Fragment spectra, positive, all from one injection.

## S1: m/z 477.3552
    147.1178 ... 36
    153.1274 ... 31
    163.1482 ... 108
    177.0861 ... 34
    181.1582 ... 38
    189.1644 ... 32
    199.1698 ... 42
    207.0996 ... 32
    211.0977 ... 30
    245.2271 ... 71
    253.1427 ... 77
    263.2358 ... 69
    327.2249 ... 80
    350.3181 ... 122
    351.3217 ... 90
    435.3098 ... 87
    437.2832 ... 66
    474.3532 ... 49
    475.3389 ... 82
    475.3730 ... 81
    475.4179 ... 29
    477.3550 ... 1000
Small ions: 163.1482 C12H19+, 153.1274 C10H17O+. It comes off at 5.6 min.

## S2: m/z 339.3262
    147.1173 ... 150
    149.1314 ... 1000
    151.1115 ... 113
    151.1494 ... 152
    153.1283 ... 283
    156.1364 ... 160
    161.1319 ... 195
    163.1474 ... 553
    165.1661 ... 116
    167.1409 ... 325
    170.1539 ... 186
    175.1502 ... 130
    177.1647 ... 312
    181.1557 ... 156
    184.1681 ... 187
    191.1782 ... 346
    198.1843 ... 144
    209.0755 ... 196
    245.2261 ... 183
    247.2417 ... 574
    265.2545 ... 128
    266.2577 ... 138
The ion is C22H43O2+. A better scan would help confirm this. It comes off at 5.4 min.

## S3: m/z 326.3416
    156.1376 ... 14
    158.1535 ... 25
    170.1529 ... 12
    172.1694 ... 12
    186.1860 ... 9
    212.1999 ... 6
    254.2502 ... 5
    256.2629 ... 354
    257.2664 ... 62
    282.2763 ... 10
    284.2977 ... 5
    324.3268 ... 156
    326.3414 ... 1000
Likely formula C21H43NO ([M+H]+, ion C21H44NO+). Likely class: Fatty Acyls. Confidence 0.95. It comes off at 5.5 min.
Annotated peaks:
- 158.1535: C9H20NO+ (loss of C12H24)
- 256.2629: C16H34NO+ (loss of C5H10)
- 326.3414: C21H44NO+ (precursor)
Possible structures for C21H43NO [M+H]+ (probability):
- amylamine-C16:0, CCCCCCCCCCCCCCCC(=O)NCCCCC (0.16)
- N-(3-methylbutyl)hexadecanamide, CCCCCCCCCCCCCCCC(=O)NCCC(C)C (0.10)
- CCCCCCCCCCCCCCCC(=O)NCC(C)CC (in silico) (0.06)
- none of these (0.68)

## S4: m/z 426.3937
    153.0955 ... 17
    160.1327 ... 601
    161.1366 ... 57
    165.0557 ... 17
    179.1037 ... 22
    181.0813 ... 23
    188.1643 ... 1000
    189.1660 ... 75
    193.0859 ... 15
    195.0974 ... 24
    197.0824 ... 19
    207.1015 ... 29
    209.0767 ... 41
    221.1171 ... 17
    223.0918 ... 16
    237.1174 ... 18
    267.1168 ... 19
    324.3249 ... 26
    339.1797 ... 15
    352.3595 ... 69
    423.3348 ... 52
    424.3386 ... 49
Ion formula probably C26H52NO3+. Confidence 0.73. It comes off at 6.0 min.
Annotated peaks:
- 160.1327: C8H18NO2+
- 188.1643: C10H22NO2+
Possible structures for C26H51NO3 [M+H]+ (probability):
- CCCCCCCCCCCCCCCCCC(=O)NC(CCCCCC)C(=O)O (in silico) (0.13)
- none of these (0.87)

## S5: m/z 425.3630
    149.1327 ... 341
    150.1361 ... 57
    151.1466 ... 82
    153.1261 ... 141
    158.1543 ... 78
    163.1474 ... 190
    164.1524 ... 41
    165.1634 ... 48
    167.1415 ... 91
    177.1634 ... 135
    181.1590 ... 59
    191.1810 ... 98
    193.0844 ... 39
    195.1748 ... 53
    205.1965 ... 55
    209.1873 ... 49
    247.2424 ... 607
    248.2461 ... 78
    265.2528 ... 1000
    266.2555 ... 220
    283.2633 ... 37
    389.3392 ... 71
Likely formula C26H48O4 ([M+H]+, ion C26H49O4+). Likely class: Fatty Acyls. Confidence 0.97. It comes off at 6.2 min.
Annotated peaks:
- 149.1327: C11H17+
- 163.1474: C12H19+
- 165.1634: C12H21+
- 177.1634: C13H21+
- 181.1590: C12H21O+
- 195.1748: C13H23O+
- 247.2424: C18H31+ (loss of C8H18O4)
- 265.2528: C18H33O+ (loss of C8H16O3)
- 389.3392: C26H45O2+ (loss of 2 H2O)
Possible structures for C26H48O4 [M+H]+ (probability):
- 3-hydroxy octanoic acid-C18:1, CCCCCCCCC=CCCCCCCCC(=O)OC(CCCCC)CC(=O)O (0.30)
- 3-hydroxy nonanoic acid-C17:1, CCCCCCC=CCCCCCCCCC(=O)OC(CCCCCC)CC(=O)O (0.09)
- none of these (0.61)

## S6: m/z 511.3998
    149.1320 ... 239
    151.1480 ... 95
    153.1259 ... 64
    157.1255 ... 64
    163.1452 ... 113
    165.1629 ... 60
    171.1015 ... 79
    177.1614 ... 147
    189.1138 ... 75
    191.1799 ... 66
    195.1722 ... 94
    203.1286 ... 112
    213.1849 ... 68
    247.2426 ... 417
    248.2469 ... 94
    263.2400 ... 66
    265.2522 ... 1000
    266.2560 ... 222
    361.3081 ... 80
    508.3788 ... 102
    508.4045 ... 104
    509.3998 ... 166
Likely formula C30H54O6 ([M+H]+, ion C30H55O6+). It comes off at 6.2 min.

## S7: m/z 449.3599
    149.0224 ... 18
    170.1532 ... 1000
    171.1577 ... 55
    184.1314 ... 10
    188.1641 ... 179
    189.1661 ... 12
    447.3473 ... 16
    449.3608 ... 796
The ion is C26H50NaO4+. Another ion of the same compound would help confirm this. Some main peaks are unassigned, so the spectrum may be mixed. It comes off at 6.5 min.

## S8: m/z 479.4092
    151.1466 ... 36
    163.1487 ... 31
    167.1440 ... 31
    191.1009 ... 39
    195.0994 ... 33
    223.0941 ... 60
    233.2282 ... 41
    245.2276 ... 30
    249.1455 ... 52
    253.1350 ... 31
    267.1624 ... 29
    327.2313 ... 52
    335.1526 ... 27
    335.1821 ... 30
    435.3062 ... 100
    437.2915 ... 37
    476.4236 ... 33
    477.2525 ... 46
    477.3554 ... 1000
The ion is C30H55O4+. A better scan would help confirm this. Some main peaks are unassigned, so the spectrum may be mixed. It comes off at 5.7 min.

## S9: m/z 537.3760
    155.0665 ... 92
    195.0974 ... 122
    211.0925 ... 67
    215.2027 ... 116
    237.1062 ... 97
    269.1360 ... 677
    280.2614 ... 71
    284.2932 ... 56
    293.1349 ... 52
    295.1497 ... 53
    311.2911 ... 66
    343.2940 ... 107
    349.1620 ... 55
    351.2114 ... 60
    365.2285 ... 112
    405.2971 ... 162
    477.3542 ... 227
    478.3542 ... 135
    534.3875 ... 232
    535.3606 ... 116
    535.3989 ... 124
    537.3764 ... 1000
Ion formula probably C29H54NaO7+. Confidence 0.55. It comes off at 5.5 min.
Annotated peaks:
- 155.0665: C6H12NaO3+
- 269.1360: C12H22NaO5+
- 293.1349: C14H22NaO5+
- 295.1497: C14H24NaO5+
- 365.2285: C19H34NaO5+ (loss of C10H20O2)
- 405.2971: C23H42NaO4+ (loss of C6H12O3)
- 477.3542: C27H50NaO5+ (loss of C2H4O2)
- 537.3764: C29H54NaO7+ (precursor)

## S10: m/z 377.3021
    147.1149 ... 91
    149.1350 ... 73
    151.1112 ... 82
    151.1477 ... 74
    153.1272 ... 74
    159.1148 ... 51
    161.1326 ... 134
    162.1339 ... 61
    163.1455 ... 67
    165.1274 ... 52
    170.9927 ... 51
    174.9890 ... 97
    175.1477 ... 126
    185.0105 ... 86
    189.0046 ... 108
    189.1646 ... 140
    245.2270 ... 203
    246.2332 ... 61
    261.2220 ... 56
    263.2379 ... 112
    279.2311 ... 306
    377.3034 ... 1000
Small ions: 165.1274 C11H17O+, 161.1326 C12H17+, 153.1272 C10H17O+, 151.1477 C11H19+, 151.1112 C10H15O+. It comes off at 4.9 min.

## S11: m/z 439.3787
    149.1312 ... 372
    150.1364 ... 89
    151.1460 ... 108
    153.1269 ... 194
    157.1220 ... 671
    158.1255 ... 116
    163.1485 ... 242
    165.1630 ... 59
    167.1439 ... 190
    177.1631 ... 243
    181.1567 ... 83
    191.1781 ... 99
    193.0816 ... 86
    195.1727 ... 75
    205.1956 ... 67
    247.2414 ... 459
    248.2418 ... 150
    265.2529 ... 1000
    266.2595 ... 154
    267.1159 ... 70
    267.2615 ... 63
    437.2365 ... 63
Likely formula C27H50O4 ([M+H]+, ion C27H51O4+). Likely class: Fatty Acyls. Confidence 0.95. It comes off at 6.4 min.
Annotated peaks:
- 149.1312: C11H17+
- 153.1269: C10H17O+
- 157.1220: C9H17O2+
- 163.1485: C12H19+
- 165.1630: C12H21+
- 177.1631: C13H21+
- 191.1781: C14H23+
- 205.1956: C15H25+
- 247.2414: C18H31+ (loss of C9H20O4)
- 265.2529: C18H33O+ (loss of C9H18O3)
Possible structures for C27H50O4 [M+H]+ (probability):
- 3-[(Z)-octadec-9-enoyl]oxynonanoic acid, CCCCCCCCC=CCCCCCCCC(=O)OC(CCCCCC)CC(=O)O (0.30)
- CCCCCCCCC=CCCCCCCCC(=O)OC(CCCC(C)C)CC(=O)O (in silico) (0.03)
- none of these (0.67)

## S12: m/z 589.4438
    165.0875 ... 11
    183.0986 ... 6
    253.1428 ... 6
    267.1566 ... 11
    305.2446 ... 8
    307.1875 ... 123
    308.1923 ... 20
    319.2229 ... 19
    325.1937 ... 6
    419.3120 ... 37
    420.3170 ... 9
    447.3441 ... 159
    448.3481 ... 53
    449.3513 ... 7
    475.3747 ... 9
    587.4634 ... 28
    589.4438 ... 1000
Likely formula C34H62O6 ([M+Na]+, ion C34H62NaO6+). Confidence 0.86. It comes off at 7.0 min.
Annotated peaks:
- 165.0875: C8H14NaO2+
- 183.0986: C8H16NaO3+
- 267.1566: C13H24NaO4+
- 305.2446: C18H34NaO2+
- 307.1875: C16H28NaO4+
- 319.2229: C18H32NaO3+
- 419.3120: C24H44NaO4+ (loss of C10H18O2)
- 475.3747: C28H52NaO4+ (loss of C6H10O2)
- 589.4438: C34H62NaO6+ (precursor)

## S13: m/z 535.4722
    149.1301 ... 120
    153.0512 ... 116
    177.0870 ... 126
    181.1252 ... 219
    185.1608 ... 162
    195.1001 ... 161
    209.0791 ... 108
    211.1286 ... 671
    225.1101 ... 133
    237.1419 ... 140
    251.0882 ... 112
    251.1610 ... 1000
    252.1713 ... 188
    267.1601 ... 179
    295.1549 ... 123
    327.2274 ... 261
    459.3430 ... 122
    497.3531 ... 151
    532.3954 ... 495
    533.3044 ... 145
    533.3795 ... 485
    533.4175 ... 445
The ion is C34H63O4+. A better scan would help confirm this. Some main peaks are unassigned, so the spectrum may be mixed. It comes off at 6.7 min.

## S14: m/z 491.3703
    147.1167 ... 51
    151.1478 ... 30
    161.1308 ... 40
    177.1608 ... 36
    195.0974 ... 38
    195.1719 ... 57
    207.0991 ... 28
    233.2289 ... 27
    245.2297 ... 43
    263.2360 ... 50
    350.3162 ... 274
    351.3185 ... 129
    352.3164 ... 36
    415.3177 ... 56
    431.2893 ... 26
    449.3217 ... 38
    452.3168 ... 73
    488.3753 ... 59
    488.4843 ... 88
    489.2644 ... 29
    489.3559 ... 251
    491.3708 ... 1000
Precursor loses C3H6 to 449.3217. Small ions: 151.1478 C11H19+, 147.1167 C11H15+. It comes off at 5.9 min.

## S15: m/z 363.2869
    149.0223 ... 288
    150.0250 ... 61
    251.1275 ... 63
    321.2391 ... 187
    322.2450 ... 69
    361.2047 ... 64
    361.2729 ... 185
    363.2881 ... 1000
Ion formula probably C21H40NaO3+. A better scan would help confirm this. It comes off at 5.1 min.

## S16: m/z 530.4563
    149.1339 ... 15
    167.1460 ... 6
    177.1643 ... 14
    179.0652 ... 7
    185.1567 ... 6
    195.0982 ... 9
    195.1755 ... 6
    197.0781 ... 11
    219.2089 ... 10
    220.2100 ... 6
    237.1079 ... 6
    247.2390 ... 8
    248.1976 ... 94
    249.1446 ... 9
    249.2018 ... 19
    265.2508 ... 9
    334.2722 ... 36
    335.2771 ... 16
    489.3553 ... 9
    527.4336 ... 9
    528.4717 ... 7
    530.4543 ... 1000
Ion formula probably C32H61NNaO3+. Another ion of the same compound would help confirm this. Confidence 0.64. It comes off at 7.0 min.
Annotated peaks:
- 177.1643: C13H21+
- 195.0982: C9H16NaO3+
- 248.1976: C14H27NNaO+
- 249.1446: C13H22NaO3+
- 265.2508: C16H34NaO+
- 530.4543: C32H61NNaO3+ (precursor)

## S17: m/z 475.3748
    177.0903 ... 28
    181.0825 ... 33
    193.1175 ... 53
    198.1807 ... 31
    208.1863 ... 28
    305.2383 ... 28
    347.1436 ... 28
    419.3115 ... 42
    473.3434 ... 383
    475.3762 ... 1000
The ion is C28H52NaO4+. Another ion of the same compound would help confirm this. It comes off at 6.6 min.

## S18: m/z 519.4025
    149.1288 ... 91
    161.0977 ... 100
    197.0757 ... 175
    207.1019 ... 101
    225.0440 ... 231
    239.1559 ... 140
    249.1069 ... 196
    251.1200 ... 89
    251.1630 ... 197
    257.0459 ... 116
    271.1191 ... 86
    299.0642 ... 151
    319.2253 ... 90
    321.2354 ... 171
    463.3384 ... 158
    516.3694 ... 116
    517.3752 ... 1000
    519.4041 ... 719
Ion formula probably C32H55O5+. A better scan would help confirm this. It comes off at 5.7 min.

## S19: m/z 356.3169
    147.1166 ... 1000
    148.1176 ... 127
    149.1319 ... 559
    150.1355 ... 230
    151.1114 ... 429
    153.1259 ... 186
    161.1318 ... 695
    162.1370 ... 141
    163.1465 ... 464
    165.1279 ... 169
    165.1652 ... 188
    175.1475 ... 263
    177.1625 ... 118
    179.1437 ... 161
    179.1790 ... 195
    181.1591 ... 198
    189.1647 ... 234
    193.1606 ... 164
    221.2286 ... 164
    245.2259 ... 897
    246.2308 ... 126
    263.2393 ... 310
Ion formula probably C21H42NO3+. Confidence 0.80. It comes off at 4.9 min.
Annotated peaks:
- 147.1166: C11H15+
- 149.1319: C11H17+
- 151.1114: C10H15O+
- 161.1318: C12H17+ (loss of C9H25NO3)
- 165.1279: C11H17O+ (loss of C10H25NO2)
- 175.1475: C13H19+ (loss of C8H23NO3)
- 177.1625: C13H21+ (loss of C8H21NO3)
- 179.1790: C13H23+ (loss of C8H19NO3)
- 181.1591: C12H21O+ (loss of C9H21NO2)
- 245.2259: C18H29+ (loss of C3H13NO3)

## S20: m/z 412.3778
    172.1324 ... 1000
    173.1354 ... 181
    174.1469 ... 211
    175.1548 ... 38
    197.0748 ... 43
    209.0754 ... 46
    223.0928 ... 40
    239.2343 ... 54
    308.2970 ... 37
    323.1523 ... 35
Ion formula probably C25H50NO3+. A better scan would help confirm this. Confidence 0.59. It comes off at 5.9 min.
Annotated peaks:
- 172.1324: C9H18NO2+

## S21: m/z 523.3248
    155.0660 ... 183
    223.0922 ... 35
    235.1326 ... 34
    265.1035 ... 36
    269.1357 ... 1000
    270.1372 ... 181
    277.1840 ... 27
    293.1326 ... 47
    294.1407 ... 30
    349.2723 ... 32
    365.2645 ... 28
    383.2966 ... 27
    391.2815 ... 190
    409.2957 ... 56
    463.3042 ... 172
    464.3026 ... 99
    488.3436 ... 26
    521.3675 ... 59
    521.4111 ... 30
[M+Na]+ of C27H48O8; a weak lead is 2,3-diacetyloxypropyl 12-acetyloxyoctadecanoate, CCCCCCC(CCCCCCCCCCC(=O)OCC(COC(C)=O)OC(C)=O)OC(C)=O or something close to it. A better scan would help confirm this. Confidence 0.51. It comes off at 5.1 min.
Annotated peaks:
- 269.1357: C12H22NaO5+
- 391.2815: C22H40NaO4+ (loss of C5H8O4)
- 409.2957: C24H41O5+ (loss of C3H7NaO3)
- 463.3042: C27H43O6+ (loss of H5NaO2)
Possible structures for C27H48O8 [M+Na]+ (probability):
- 2,3-diacetyloxypropyl 12-acetyloxyoctadecanoate, CCCCCCC(CCCCCCCCCCC(=O)OCC(COC(C)=O)OC(C)=O)OC(C)=O (0.34)
- 1,3-diacetyloxypropan-2-yl 12-acetyloxyoctadecanoate, CCCCCCC(CCCCCCCCCCC(=O)OC(COC(C)=O)COC(C)=O)OC(C)=O (0.06)
- CCCCCCCC(CCCCCCCCCC(=O)OCC(COC(C)=O)OC(C)=O)OC(C)=O (0.06)
- 2,3-diacetyloxypropyl 3-acetyloxyoctadecanoate, CCCCCCCCCCCCCCCC(CC(=O)OCC(COC(C)=O)OC(C)=O)OC(C)=O (0.03)
- none of these (0.51)

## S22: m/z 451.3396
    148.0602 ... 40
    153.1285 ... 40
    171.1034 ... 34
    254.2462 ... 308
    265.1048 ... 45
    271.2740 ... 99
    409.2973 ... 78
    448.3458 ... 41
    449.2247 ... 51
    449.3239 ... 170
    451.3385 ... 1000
Precursor loses C6H12O6 to 271.2740. Small ions: 148.0602 C5H10NO4+. It comes off at 5.3 min.

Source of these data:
Instrument: maXis
Study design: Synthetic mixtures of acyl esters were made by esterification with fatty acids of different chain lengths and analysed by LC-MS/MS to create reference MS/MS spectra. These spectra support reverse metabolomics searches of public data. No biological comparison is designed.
Sample: run type: standard; method: LC-MS/MS, maXis Q-ToF, positive mode; material: synthetic acyl ester mixture with fatty acid C18:1
Project: Synthetic mixtures of acyl esters
MassIVE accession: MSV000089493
